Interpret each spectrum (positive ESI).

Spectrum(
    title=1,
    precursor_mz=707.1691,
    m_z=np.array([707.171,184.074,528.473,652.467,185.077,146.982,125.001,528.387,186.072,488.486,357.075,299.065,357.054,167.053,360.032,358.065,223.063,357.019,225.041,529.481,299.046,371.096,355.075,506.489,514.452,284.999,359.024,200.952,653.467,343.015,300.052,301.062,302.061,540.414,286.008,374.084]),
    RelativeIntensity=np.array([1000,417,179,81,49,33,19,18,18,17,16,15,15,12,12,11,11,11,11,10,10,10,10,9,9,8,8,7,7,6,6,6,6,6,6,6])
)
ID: Likely siloxane background ion. This scan alone may not settle the call. tR 511 s.

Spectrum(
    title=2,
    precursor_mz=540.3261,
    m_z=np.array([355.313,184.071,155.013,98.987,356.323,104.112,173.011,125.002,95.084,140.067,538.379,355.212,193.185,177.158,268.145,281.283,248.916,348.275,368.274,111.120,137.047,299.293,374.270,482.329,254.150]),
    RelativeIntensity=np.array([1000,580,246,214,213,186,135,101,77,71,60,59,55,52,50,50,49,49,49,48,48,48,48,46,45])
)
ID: A weak lead: LPS 19:0, C25H50NO9P, [M+H]+. This scan alone may not settle the call. tR 408 s.
Assigned peaks: 95.084 = C7H11+; 254.150 = C10H25NO4P+; 281.283 = C19H37O+; 299.293 = C19H39O2+; 348.275 = C18H38NO5+; 374.270 = C23H36NO3+

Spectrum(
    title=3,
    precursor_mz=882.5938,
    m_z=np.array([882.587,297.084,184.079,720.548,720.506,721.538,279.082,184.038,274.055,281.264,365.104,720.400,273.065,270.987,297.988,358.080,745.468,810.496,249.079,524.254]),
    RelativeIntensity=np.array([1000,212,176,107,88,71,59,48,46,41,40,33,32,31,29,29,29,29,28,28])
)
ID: A weak lead: Hex2Cer 34:2;O2, C46H85NO13, [M+Na]+. This ion alone may not settle the call. tR 473 s.
Assigned peaks: 297.084 = C10H17O10+; 358.080 = C14H16NO10+; 720.506 = C39H71NNaO9+; 720.548 = C42H74NO8+; 810.496 = C41H73NNaO13+ (loss of C5H12); 882.587 = C46H85NNaO13+ precursor

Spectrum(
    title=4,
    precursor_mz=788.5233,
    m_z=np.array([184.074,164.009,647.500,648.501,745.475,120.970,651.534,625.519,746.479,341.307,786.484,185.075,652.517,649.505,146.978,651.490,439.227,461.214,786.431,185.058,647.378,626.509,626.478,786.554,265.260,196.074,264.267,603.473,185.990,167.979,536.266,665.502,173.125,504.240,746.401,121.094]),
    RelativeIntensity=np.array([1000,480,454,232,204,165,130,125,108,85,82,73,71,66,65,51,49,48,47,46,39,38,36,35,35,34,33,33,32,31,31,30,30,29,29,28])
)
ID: Tentative composition C43H76NNaO8P+. tR 464 s.
Assigned peaks: 120.970 = C2H2O4P+; 164.009 = C2H8NNaO4P+; 341.307 = C21H41O3+; 439.227 = C23H36O6P+; 651.534 = C41H72NaO4+; 745.475 = C41H71NaO8P+ (loss of C2H5N); 746.479 = C40H70NNaO8P+ (loss of C3H6)

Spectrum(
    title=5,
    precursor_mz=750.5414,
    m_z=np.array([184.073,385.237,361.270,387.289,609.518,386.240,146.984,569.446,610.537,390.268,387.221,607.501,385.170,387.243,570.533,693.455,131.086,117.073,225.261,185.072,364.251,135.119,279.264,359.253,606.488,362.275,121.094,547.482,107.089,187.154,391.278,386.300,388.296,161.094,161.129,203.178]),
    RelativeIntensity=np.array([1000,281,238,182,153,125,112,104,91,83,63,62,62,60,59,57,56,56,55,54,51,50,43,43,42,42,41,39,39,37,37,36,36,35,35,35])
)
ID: Tentative composition C43H77NO7P+. tR 469 s.
Assigned peaks: 131.086 = C10H11+; 146.984 = C4H4O4P+; 184.073 = C5H15NO4P+; 364.251 = C21H34NO4+; 387.289 = C25H39O3+

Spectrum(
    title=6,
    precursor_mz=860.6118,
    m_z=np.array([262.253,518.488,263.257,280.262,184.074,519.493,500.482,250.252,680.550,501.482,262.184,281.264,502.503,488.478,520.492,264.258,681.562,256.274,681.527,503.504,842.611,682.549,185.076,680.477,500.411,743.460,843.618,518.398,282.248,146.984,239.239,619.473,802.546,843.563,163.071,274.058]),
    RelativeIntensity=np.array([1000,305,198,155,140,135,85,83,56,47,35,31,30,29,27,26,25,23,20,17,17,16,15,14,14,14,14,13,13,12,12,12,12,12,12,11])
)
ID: A weak lead: Hex2Cer 34:2;O2, C46H85NO13, [M+H]+. tR 470 s.
Assigned peaks: 184.074 = C12H10NO+; 250.252 = C17H32N+; 262.253 = C18H32N+; 280.262 = C18H34NO+; 500.482 = C34H62NO+; 680.550 = C40H74NO7+

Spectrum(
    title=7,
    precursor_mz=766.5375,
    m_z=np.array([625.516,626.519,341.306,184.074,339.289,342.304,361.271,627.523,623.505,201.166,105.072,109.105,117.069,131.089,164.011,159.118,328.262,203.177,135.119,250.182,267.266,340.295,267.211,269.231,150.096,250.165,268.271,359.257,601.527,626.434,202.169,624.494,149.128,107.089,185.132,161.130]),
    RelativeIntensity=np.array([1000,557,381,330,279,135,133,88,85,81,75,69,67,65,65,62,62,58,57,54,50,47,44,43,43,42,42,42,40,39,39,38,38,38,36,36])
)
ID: Ion formula C43H77NO8P+; adduct and structure open. tR 457 s.
Assigned peaks: 117.069 = C9H9+; 159.118 = C12H15+; 164.011 = C4H7NO4P+; 250.165 = C11H24NO5+; 250.182 = C15H24NO2+; 328.262 = C22H34NO+; 339.289 = C21H39O3+; 341.306 = C21H41O3+; 342.304 = C20H40NO3+; 359.257 = C23H35O3+; 361.271 = C23H37O3+

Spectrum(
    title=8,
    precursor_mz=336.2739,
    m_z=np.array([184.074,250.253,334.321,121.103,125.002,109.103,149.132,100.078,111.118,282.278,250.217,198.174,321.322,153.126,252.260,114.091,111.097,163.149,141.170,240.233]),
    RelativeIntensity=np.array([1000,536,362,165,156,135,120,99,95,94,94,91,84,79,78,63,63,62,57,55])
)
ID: Small ions: 163.149 C12H19+, 121.103 C9H13+, 111.118 C8H15+, 109.103 C8H13+. tR 513 s.

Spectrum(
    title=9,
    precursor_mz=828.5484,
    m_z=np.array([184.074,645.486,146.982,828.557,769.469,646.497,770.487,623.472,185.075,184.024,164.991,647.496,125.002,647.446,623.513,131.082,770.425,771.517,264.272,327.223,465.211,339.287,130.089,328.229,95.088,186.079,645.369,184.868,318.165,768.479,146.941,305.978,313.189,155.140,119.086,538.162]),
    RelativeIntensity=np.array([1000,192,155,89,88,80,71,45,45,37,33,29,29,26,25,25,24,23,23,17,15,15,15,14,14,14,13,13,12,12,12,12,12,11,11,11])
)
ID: Tentative composition C48H79NO8P+. Likely class: Glycerophospholipids. tR 456 s.
Assigned peaks: 184.074 = C5H15NO4P+; 623.472 = C40H63O5+; 828.557 = C48H79NO8P+ precursor

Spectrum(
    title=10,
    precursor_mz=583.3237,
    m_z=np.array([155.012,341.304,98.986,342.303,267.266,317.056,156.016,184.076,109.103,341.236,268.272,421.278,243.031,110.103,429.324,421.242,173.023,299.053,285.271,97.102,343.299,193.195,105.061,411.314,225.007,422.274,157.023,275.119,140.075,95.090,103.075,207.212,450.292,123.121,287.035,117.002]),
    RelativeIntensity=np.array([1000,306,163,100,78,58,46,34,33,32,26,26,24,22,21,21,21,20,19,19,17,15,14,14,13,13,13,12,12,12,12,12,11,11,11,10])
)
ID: Likely the lipid LPI 18:0 (C27H53O12P, [M+H-H2O]+). tR 396 s.
Assigned peaks: 341.304 = C21H41O3+

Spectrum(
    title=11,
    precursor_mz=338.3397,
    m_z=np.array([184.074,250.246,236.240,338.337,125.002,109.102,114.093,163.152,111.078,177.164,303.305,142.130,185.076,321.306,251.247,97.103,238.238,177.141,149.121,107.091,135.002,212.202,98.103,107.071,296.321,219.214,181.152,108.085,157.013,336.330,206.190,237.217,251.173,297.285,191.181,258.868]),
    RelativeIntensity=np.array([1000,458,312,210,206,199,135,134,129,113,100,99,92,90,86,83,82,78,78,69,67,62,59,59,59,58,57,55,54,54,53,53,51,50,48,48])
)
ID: Small ions: 114.093 C6H12NO+, 109.102 C8H13+, 107.071 C4H11O3+. tR 501 s.

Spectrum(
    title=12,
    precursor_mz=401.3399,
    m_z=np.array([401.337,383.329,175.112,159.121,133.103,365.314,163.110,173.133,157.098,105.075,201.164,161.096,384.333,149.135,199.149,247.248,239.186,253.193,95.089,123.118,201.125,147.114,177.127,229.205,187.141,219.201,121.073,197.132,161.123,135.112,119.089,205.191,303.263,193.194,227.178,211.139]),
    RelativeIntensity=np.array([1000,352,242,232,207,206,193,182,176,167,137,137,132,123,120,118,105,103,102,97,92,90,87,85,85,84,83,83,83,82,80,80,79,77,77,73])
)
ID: Precursor loses H2O to 383.329. Small ions: 135.112 C5H15N2O2+, 123.118 C9H15+. tR 479 s.

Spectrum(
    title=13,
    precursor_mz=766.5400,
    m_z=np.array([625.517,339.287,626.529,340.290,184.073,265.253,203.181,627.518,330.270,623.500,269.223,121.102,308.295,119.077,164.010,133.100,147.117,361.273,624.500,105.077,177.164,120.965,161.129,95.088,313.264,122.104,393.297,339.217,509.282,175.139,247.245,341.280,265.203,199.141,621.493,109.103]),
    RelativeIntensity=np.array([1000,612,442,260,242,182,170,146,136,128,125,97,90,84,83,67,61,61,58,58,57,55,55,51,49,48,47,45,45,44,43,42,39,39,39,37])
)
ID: Ion formula C43H77NO8P+; adduct and structure open. tR 421 s.

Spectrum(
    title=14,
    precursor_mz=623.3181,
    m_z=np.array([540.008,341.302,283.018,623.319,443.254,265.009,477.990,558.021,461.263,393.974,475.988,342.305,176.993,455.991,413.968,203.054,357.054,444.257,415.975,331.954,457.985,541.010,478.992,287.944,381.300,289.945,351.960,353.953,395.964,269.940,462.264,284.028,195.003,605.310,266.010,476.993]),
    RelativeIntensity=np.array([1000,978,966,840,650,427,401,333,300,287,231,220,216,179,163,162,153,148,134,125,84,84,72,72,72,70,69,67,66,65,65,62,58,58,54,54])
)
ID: Tentative composition C27H53NaO12P+. tR 398 s.

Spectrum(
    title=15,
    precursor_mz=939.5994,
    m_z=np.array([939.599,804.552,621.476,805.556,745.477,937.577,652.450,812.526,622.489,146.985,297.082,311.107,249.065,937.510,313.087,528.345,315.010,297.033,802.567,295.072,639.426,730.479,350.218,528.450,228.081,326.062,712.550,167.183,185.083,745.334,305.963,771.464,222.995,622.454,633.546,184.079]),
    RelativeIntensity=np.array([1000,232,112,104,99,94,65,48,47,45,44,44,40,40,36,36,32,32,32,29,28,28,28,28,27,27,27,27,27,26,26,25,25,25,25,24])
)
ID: A weak lead: PI 42:6, C51H87O13P, [M+H]+. This scan alone may not settle the call. tR 516 s.
Assigned peaks: 146.985 = C4H4O4P+; 295.072 = C14H16O5P+; 313.087 = C21H13O3+; 315.010 = C8H12O11P+; 633.546 = C40H73O5+; 939.599 = C51H88O13P+ precursor

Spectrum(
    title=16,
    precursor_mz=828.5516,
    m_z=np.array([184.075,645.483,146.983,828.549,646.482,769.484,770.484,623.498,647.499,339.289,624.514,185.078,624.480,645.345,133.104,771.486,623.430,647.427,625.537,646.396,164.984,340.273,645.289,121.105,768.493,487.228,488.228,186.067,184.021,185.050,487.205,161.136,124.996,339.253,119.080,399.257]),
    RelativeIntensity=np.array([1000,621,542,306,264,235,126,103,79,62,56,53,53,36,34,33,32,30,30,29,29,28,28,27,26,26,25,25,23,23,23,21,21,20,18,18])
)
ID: Tentative composition C46H80NNaO8P+. Likely class: Glycerophospholipids. tR 463 s.
Assigned peaks: 769.484 = C43H71NaO8P+ (loss of C3H9N); 828.549 = C46H80NNaO8P+ precursor

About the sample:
Source given for the study: animalia
Instrument: maXis
Preparation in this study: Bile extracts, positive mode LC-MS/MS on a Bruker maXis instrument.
Material: bile
Method: positive mode LC-MS/MS, maXis
Title: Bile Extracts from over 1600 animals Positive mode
